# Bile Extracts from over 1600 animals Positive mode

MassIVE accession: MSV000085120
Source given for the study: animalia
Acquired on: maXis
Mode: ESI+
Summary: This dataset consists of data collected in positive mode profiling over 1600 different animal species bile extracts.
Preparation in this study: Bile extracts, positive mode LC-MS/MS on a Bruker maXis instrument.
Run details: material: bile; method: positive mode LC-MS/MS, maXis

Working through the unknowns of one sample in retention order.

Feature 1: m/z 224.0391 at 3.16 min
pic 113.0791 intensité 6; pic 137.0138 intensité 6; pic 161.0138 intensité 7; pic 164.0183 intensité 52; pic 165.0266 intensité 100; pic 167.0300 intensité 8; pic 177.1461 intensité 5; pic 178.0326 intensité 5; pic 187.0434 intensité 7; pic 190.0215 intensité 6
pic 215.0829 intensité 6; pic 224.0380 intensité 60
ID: Neutral losses: C2H4O2 to 164.0183. Tentative formulas, best first: C6H10NO8+, score 0.58. The first would be C6H9NO8 as [M+H]+.

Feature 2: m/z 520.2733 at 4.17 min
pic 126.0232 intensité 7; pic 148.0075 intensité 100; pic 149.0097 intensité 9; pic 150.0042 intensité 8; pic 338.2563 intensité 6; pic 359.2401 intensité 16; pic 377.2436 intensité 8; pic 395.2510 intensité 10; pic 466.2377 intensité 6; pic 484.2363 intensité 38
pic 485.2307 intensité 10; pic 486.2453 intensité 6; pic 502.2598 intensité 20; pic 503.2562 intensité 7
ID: Tentative formulas, best first: C23H43N3O8P+, score 0.09.

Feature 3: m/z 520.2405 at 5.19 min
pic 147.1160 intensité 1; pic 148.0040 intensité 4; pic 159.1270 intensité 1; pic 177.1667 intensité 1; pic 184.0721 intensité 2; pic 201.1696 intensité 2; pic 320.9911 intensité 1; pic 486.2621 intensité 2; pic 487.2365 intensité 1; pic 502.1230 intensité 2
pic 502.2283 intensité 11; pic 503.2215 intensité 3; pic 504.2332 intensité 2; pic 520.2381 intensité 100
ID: Tentative formulas, best first: C30H32F2N3O3+, score 0.95. The first would be C30H31F2N3O3 as [M+H]+.

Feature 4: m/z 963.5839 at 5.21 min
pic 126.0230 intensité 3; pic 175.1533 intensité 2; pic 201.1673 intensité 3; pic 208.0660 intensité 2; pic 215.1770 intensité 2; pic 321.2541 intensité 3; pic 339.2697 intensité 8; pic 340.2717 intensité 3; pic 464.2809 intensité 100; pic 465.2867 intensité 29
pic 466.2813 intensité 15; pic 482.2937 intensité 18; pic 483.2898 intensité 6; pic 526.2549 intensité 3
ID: Tentative composition C53H84N2NaO12+. Another ion of the same compound would help confirm this. Estimated probability 0.64.

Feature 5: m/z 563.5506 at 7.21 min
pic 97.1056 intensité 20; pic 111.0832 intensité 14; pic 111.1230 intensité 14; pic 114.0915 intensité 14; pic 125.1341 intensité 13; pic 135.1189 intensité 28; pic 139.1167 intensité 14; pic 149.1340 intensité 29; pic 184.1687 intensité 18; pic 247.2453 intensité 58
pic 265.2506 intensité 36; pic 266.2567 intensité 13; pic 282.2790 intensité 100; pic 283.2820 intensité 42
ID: Tentative composition C36H71N2O2+. Another ion of the same compound would help confirm this. Some main peaks are unassigned, so the spectrum may be mixed.

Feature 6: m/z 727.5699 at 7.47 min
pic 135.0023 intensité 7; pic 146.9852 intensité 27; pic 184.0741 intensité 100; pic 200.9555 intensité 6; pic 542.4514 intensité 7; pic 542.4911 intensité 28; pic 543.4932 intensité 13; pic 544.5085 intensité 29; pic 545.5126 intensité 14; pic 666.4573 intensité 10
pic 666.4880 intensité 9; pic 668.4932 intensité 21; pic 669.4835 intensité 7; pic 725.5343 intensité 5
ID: Likely the lipid SM 36:3;O2 (C41H79N2O6P, [M+H]+). Estimated probability 0.78.

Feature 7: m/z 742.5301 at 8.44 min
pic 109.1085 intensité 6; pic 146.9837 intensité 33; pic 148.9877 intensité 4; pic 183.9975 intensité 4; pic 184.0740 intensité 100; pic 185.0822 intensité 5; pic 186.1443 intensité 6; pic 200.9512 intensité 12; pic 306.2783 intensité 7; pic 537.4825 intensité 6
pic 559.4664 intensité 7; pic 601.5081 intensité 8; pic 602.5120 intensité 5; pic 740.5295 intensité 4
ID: Main product ions: 184.0740 C5H15NO4P+, 146.9837 C4H4O4P+. Tentative composition C41H77NO8P+. Estimated probability 0.59.

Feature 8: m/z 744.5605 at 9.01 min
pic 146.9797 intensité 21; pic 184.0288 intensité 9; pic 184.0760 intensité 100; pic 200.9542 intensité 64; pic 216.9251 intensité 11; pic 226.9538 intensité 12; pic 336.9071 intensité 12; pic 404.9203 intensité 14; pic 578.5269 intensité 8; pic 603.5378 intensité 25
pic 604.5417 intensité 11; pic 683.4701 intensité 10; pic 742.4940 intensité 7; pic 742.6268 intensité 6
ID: Tentative composition C40H79N3O7P+.

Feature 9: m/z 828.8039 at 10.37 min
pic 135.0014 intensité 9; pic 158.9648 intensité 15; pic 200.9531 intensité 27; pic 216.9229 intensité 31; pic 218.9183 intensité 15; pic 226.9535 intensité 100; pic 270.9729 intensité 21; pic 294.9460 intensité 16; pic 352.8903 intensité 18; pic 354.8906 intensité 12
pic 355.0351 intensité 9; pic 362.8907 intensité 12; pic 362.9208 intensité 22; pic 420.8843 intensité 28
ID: Likely salt cluster ion: C11H11O22ClNa13+. Estimated probability 0.53.

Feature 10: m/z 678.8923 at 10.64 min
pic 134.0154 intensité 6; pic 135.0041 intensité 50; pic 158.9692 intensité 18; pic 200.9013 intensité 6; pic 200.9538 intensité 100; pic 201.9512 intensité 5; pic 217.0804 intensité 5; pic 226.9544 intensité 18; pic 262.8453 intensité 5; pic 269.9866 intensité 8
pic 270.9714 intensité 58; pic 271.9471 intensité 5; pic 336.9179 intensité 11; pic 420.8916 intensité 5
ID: Likely inorganic or metal-containing ion. Estimated probability 0.80.
